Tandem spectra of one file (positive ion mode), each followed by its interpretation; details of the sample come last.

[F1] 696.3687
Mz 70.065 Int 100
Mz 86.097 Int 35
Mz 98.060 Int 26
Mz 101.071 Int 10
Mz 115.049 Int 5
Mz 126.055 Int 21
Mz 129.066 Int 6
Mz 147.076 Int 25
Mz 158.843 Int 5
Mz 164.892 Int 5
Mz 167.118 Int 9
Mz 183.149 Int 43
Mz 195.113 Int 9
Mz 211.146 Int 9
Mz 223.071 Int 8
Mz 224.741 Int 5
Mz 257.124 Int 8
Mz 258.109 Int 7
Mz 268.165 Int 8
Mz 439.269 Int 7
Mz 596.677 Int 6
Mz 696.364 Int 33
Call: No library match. Formula: undetermined. Low-mass fragments fit 147.076 C5H11N2O3+, 129.066 C5H9N2O2+, 101.071 C4H9N2O+, 86.097 C5H12N+, 70.065 C4H8N+. Observed at 55 s.

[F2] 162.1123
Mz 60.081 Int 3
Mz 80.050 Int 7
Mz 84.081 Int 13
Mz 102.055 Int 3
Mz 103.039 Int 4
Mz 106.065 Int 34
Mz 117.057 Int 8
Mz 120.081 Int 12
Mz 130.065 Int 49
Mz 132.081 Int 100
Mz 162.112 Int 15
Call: The ion is C7H16NO3+. Much of the strong signal is not assigned to this ion. Observed at 19 s.

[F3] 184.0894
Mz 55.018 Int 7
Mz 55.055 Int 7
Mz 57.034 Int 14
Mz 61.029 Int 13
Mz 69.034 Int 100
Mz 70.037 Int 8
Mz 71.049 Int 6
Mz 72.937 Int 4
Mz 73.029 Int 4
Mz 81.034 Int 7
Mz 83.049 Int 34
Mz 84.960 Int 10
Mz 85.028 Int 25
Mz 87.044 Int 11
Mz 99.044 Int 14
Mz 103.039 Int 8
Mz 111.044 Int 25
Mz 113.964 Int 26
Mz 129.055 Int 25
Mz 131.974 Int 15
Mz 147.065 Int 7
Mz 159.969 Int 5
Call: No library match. Formula: undetermined. Low-mass fragments fit 55.055 C4H7+. Observed at 57 s.

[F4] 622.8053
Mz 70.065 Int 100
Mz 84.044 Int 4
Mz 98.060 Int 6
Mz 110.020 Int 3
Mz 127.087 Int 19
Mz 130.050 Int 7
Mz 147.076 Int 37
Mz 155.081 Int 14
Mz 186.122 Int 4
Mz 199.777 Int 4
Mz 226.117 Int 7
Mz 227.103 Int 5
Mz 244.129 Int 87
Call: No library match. Formula: undetermined. Low-mass fragments fit 147.076 C5H11N2O3+, 130.050 C5H8NO3+, 98.060 C5H8NO+, 70.065 C4H8N+. Observed at 55 s.

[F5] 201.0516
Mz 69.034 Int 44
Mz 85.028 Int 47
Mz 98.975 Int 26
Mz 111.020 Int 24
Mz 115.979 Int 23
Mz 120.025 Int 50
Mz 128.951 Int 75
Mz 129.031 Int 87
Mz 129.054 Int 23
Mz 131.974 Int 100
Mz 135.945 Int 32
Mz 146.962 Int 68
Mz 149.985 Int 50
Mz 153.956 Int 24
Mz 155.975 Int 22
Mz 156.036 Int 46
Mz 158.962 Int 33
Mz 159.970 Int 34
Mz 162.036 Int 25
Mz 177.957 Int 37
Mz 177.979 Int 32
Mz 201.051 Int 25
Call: Best ion formula, uncertain: C10H10NaO3+. Another ion of the same compound would help confirm this. Much of the strong signal is not assigned to this ion. Observed at 42 s.

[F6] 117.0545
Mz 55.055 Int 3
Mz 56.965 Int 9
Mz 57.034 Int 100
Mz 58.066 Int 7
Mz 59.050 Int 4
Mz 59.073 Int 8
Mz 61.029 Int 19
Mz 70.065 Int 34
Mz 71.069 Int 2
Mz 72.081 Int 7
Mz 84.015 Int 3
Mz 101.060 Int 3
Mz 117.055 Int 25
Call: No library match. Formula: undetermined. Precursor loses C2H4O2 to 57.034. Low-mass fragments fit 61.029 C2H5O2+, 57.034 C3H5O+. Observed at 55 s.

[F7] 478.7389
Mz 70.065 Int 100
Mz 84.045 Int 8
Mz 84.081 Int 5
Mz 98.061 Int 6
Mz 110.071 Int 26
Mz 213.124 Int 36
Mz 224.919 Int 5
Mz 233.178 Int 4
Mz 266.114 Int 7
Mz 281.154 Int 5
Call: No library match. Formula: undetermined. Low-mass fragments fit 98.061 C5H8NO+, 84.045 C4H6NO+, 70.065 C4H8N+. Observed at 73 s.

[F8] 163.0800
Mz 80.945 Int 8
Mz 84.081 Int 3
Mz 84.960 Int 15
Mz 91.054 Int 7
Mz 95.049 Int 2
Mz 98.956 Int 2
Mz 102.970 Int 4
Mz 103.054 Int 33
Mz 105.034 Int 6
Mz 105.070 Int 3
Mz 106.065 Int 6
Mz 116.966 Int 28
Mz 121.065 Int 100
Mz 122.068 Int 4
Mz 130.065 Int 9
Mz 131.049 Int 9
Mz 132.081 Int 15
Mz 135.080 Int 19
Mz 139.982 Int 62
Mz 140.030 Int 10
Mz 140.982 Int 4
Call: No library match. Formula: undetermined. Observed at 71 s.

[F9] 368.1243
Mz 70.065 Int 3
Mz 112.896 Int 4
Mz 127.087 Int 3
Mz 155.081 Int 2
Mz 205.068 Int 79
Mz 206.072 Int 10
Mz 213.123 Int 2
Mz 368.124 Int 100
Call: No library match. Candidate ion formulas, none certain: C19H18N3O5+ (score 0.49, explains 83%). Observed at 16 s.

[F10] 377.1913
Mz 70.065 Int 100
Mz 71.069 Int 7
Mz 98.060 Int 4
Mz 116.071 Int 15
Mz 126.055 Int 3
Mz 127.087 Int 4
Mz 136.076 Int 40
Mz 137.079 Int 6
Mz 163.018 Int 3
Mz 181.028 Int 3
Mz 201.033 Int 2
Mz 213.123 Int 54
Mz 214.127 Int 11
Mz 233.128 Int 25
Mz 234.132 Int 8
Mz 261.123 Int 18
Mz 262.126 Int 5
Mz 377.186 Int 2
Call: Best ion formula, uncertain: C19H26N3O5+. The selected precursor is its M+1 isotope peak. (p = 0.66). Observed at 48 s.

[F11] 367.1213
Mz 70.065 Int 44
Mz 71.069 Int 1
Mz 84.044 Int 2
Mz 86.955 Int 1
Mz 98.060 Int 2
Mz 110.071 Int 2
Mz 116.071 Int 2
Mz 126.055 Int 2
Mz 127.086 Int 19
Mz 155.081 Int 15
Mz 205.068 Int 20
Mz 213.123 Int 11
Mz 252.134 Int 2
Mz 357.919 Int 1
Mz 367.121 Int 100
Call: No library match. Formula: undetermined. Precursor loses C6H10O5 to 205.068. Low-mass fragments fit 126.055 C6H8NO2+, 110.071 C5H8N3+, 70.065 C4H8N+. Observed at 64 s.

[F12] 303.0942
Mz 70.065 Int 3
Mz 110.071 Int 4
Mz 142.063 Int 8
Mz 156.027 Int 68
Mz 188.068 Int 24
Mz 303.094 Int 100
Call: Best ion formula, uncertain: C13H16N2NaO5+. Another ion of the same compound would help confirm this. (p = 0.87). Observed at 52 s.
Peak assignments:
- 70.065 C4H8N+
- 142.063 C8H9NNa+
- 156.027 C4H7NNaO4+
- 188.068 C9H11NNaO2+
- 303.094 C13H16N2NaO5+ precursor

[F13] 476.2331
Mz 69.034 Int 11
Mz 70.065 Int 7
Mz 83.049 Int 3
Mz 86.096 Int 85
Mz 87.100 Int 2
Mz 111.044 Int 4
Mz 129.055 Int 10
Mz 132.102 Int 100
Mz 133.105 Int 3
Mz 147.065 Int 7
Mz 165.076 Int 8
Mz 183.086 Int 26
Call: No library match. Candidate ion formulas, none certain: C18H38NO13+ (score 0.88, explains 94%). Assuming C18H38NO13+: main product ions: 183.086 C6H15O6+, 165.076 C6H13O5+, 147.065 C6H11O4+, 129.055 C6H9O3+, 69.034 C4H5O+. Observed at 22 s.

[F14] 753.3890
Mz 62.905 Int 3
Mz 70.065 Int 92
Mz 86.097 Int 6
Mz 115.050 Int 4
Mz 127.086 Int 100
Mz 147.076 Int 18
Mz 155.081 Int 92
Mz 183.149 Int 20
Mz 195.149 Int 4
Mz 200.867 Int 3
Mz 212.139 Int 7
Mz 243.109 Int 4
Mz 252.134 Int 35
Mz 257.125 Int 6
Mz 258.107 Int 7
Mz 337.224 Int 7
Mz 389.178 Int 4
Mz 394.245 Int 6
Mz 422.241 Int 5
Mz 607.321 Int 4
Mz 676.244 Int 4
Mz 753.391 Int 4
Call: C32H53N10O11+; most likely C32H52N10O11 as [M+H]+. No structure assigned. (p = 0.80). Observed at 73 s.
Peak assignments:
- 70.065 C4H8N+
- 86.097 C5H12N+
- 115.050 C4H7N2O2+
- 127.086 C6H11N2O+
- 147.076 C5H11N2O3+
- 155.081 C7H11N2O2+
- 183.149 C10H19N2O+
- 212.139 C10H18N3O2+
- 252.134 C12H18N3O3+
- 337.224 C17H29N4O3+
- 753.391 C32H53N10O11+ precursor
Structure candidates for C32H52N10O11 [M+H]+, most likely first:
- CC(C)CC(NC(=O)C1CCCN1C(=O)C1CCCN1C(=O)CN)C(=O)NCC(=O)NCC(=O)NC(CCC(N)=O)C(=O)NC(CCC(N)=O)C(=O)O (in silico) 0.09
- CCC(C)C(NC(=O)C1CCCN1C(=O)C1CCCN1C(=O)CN)C(=O)NCC(=O)NCC(=O)NC(CCC(N)=O)C(=O)NC(CCC(N)=O)C(=O)O (in silico) 0.06
- none of these 0.85

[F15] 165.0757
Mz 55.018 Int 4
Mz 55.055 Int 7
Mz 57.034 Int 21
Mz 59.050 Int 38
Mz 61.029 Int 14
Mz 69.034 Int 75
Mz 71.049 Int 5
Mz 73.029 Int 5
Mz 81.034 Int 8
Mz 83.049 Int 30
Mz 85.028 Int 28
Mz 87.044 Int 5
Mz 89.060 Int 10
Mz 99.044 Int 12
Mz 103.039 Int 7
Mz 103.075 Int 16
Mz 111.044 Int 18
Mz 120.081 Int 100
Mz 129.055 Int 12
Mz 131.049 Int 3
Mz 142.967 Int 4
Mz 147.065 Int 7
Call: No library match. Formula: undetermined. Precursor loses 2 H2O to 129.055, 3 H2O to 111.044. Low-mass fragments fit 103.039 C4H7O3+, 99.044 C5H7O2+, 89.060 C4H9O2+, 73.029 C3H5O2+, 61.029 C2H5O2+, 59.050 C3H7O+, 57.034 C3H5O+, 55.055 C4H7+. Observed at 38 s.

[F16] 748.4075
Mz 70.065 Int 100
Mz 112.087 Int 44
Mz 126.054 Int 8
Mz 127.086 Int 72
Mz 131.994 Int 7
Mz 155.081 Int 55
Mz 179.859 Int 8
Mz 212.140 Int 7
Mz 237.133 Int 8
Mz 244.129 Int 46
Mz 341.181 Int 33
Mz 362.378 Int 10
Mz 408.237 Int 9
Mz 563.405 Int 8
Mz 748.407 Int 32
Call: C33H54N11O9+; most likely C33H53N11O9 as [M+H]+. No structure assigned. (p = 0.90). Observed at 43 s.
Peak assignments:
- 70.065 C4H8N+
- 112.087 C5H10N3+
- 127.086 C6H11N2O+
- 155.081 C7H11N2O2+
- 212.140 C10H18N3O2+
- 244.129 C10H18N3O4+
- 362.378 C25H48N+
- 748.407 C33H54N11O9+ precursor
Structure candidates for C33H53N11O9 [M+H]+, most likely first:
- NCC(=O)N1CCCC1C(=O)N1CCCC1C(=O)NC(CCCN=C(N)N)C(=O)N1CCCC1C(=O)N1CCCC1C(=O)NC(CCC(N)=O)C(=O)O (in silico) 0.17
- none of these 0.83

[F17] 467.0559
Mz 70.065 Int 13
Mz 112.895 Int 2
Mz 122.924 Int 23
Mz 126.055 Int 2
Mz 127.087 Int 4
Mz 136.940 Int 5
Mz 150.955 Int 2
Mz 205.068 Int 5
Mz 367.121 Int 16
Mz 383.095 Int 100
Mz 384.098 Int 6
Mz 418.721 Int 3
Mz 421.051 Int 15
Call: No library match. Formula: undetermined. Precursor loses CH2O2 to 421.051. Low-mass fragments fit 70.065 C4H8N+. Observed at 17 s.

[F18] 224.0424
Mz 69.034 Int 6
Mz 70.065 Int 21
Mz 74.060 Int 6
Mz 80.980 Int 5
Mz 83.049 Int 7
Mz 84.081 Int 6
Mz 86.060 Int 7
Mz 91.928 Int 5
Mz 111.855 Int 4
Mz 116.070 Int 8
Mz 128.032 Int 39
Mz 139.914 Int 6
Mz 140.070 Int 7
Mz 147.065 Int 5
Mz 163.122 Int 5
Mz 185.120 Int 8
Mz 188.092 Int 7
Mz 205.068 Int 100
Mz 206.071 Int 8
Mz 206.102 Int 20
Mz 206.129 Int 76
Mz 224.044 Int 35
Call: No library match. Formula: undetermined. Low-mass fragments fit 116.070 C5H10NO2+, 86.060 C4H8NO+, 74.060 C3H8NO+, 70.065 C4H8N+, 69.034 C4H5O+. Observed at 17 s.

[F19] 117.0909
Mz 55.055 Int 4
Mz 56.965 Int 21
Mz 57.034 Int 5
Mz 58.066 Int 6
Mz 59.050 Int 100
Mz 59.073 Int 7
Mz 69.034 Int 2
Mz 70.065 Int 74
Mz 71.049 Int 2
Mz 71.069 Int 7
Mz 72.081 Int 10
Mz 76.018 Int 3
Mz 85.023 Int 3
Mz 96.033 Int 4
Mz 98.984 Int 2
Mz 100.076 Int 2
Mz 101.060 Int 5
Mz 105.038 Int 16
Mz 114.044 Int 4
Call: Possibly a dimer of the ion at 59.050. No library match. Formula: undetermined. Low-mass fragments fit 72.081 C4H10N+, 70.065 C4H8N+, 59.050 C3H7O+, 58.066 C3H8N+, 57.034 C3H5O+. Observed at 35 s.

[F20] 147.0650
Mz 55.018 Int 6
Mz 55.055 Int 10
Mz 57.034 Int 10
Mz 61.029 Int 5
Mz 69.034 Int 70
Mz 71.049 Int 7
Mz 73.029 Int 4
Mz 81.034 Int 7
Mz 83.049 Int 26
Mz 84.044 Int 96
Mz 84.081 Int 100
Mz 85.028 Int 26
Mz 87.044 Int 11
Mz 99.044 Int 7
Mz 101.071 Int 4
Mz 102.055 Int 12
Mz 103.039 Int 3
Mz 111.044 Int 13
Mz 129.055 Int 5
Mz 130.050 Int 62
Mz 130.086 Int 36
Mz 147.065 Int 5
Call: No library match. Formula: undetermined. Precursor loses 2 H2O to 111.044, C2H4O2 to 87.044, CH2O2 + H2O to 83.049. Low-mass fragments fit 102.055 C4H8NO2+, 87.044 C4H7O2+, 85.028 C4H5O2+, 84.081 C5H10N+, 84.044 C4H6NO+, 83.049 C5H7O+, 81.034 C5H5O+, 71.049 C4H7O+, 69.034 C4H5O+, 61.029 C2H5O2+, 57.034 C3H5O+, 55.055 C4H7+, 55.018 C3H3O+. Observed at 16 s.

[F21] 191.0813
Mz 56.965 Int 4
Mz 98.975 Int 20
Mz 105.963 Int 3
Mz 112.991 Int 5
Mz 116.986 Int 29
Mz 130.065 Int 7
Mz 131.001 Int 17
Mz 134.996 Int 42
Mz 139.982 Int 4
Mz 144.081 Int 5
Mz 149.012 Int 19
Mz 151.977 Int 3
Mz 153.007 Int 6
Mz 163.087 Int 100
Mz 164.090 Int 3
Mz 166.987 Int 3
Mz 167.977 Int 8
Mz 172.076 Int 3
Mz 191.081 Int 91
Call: C10H11N2O2+; most likely C10H10N2O2 as [M+H]+. No structure assigned. Observed at 46 s.

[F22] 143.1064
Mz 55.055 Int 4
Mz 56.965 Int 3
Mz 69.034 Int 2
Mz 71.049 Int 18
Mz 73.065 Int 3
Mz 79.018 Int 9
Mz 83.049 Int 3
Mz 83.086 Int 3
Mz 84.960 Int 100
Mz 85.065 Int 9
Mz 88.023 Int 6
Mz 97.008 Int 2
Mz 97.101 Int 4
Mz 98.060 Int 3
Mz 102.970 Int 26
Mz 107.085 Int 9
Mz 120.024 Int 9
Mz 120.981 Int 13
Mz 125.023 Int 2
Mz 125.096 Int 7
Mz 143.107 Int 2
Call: Best ion formula, uncertain: C8H15O2+. Much of the strong signal is not assigned to this ion. Observed at 47 s.

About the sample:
Sample origin: Homo sapiens
Acquired on: Q Exactive
Sample metadata: time: 12:00 h; extract: 80% methanol; material: saliva
Data set: SEED - Saliva Dataset
Accession: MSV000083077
